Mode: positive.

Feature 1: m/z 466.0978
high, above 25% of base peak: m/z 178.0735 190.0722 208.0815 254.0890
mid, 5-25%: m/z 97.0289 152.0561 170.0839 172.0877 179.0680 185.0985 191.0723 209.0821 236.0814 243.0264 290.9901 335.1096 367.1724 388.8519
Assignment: Ion C14H21N5O11P+, likely [M+H]+ of C14H20N5O11P; structure open. (p = 0.81). It comes off at 16.1 min.
Peak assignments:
  97.0289 C5H5O2+
Ranked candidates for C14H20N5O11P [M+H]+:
  O=C(O)C(CCO)Nc1nc2c(ncn2C2OC(COP(=O)(O)O)C(O)C2O)c(=O)[nH]1 (0.12)
  CC(Nc1nc2c(ncn2C2OC(COP(=O)(O)O)C(O)C2O)c(=O)[nH]1)C(O)C(=O)O (in silico) (0.07)
  something else (0.81)

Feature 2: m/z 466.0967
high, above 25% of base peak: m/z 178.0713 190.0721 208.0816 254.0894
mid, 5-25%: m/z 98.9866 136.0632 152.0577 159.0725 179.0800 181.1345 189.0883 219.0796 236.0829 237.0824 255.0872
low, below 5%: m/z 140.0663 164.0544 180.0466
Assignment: Ion C14H21N5O11P+, likely [M+H]+ of C14H20N5O11P; structure open. (p = 0.83). It comes off at 16.6 min.
Peak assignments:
  237.0824 C6H13N4O6+
  181.1345 C10H17N2O+
  164.0544 C5H10NO5+
Ranked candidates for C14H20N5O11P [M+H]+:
  O=C(O)C(CCO)Nc1nc2c(ncn2C2OC(COP(=O)(O)O)C(O)C2O)c(=O)[nH]1 (0.12)
  CC(Nc1nc2c(ncn2C2OC(COP(=O)(O)O)C(O)C2O)c(=O)[nH]1)C(O)C(=O)O (in silico) (0.07)
  something else (0.81)

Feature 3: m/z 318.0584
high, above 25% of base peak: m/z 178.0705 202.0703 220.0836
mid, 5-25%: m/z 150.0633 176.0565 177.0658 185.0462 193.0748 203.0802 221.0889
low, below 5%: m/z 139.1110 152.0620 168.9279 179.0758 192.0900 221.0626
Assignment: Ion C9H13N5O6P+, likely [M+H]+ of C9H12N5O6P; structure open. It comes off at 17.0 min.

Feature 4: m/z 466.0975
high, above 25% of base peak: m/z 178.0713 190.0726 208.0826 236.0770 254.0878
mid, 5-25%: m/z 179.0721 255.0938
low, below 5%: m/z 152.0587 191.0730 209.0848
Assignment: Tentative composition C14H21N5O11P+. Class: Purine nucleotides. (p = 0.87). It comes off at 18.3 min.

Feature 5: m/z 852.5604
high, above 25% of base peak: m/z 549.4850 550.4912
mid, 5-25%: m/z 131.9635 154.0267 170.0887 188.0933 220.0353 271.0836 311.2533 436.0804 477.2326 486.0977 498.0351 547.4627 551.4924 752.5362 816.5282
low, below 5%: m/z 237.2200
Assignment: Tentative composition C43H83NO13P+. Class: Glycerophospholipids. (p = 0.81). It comes off at 18.8 min.
Peak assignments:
  237.2200 C16H29O+
  220.0353 C7H11NO5P+
  188.0933 C8H14NO4+
  154.0267 C3H9NO4P+

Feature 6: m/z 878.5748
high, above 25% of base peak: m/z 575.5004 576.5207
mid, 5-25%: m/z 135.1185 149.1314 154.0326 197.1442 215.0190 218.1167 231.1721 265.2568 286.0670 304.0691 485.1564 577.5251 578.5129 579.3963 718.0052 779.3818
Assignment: Tentative composition C45H85NO13P+. (p = 0.80). It comes off at 18.8 min.
Peak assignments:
  304.0691 C11H14NO9+
  231.1721 C16H23O+
  218.1167 C13H16NO2+
  215.0190 C8H7O7+
  149.1314 C11H17+
  135.1185 C10H15+

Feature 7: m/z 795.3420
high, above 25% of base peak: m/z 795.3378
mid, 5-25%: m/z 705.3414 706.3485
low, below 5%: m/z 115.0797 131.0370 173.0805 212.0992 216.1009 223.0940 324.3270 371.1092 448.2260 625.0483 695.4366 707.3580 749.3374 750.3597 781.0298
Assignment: Neutral losses: CH2O2 to 749.3374. No confident formula. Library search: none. It comes off at 19.2 min.

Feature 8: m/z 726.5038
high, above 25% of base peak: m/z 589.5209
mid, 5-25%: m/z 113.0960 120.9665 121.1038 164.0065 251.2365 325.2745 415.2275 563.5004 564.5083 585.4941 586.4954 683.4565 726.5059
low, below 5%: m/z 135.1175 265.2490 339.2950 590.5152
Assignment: Tentative composition C40H73NO8P+. (p = 0.75). It comes off at 19.2 min.
Peak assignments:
  726.5059 C40H73NO8P+ precursor
  590.5152 C37H68NO4+ (C3H5O4P lost)
  589.5209 C38H69O4+ (C2H4NO4P lost)
  586.4954 C34H69NO4P+ (C6H4O4 lost)
  415.2275 C21H36O6P+
  325.2745 C20H37O3+
  251.2365 C17H31O+
  135.1175 C10H15+
  113.0960 C7H13O+

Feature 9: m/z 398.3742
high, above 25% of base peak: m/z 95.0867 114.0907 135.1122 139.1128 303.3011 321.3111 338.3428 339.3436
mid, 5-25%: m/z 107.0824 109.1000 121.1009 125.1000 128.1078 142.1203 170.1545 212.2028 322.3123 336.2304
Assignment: Low-mass fragments fit 95.0867 C7H11+. Ranked ion formulas (unconfirmed): C23H48N3O2+ 0.21. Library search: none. It comes off at 19.6 min.

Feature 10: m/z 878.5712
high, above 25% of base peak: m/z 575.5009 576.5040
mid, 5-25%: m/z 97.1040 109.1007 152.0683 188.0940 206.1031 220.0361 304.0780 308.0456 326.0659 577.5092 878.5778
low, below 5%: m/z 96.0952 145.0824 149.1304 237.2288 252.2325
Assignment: Tentatively CCCCCC=CCC=CCCCCCCCC(=O)OC(COC(=O)CCCCCCCCCCCCCCC)COP(=O)(O)OCCNCC1(O)OCC(O)C(O)C1O or a related isomer (C45H84NO13P, [M+H]+). This scan alone may not settle the call. (p = 0.54). It comes off at 19.8 min.
Peak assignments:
  878.5778 C45H85NO13P+ precursor
  252.2325 C16H30NO+
  220.0361 C7H11NO5P+
  206.1031 C8H16NO5+
  109.1007 C8H13+
Ranked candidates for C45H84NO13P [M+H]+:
  CCCCCC=CCC=CCCCCCCCC(=O)OC(COC(=O)CCCCCCCCCCCCCCC)COP(=O)(O)OCCNCC1(O)OCC(O)C(O)C1O (0.54)
  something else (0.46)

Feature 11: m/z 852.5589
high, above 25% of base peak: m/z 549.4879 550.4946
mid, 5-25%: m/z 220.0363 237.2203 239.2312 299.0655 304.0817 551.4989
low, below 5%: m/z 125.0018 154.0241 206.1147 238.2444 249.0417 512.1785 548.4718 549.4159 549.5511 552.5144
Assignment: Tentative composition C43H83NO13P+. Class: Glycerophospholipids. (p = 0.75). It comes off at 19.8 min.
Peak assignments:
  550.4946 C31H69NO4P+
  549.4879 C35H65O4+
  549.4159 C33H57O6+
  237.2203 C16H29O+
  220.0363 C7H11NO5P+

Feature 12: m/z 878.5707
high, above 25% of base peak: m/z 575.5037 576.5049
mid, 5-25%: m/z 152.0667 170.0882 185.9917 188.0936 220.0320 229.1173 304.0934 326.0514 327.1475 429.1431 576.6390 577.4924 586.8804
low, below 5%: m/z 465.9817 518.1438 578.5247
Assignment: Tentatively the lipid PI 36:3 (C45H81O13P, [M+NH4]+). (p = 0.58). It comes off at 20.5 min.
Peak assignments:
  578.5247 C33H73NO4P+
  577.4924 C33H70O5P+
  576.6390 C40H82N+
  575.5037 C37H67O4+
  229.1173 C8H22O5P+
  188.0936 C8H14NO4+

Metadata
Organism listed for the study: Colostethus panamansis
Acquired on: maXis
Setting: dorsal skin
Medium: R2A broth
Extract: ethyl acetate
Project: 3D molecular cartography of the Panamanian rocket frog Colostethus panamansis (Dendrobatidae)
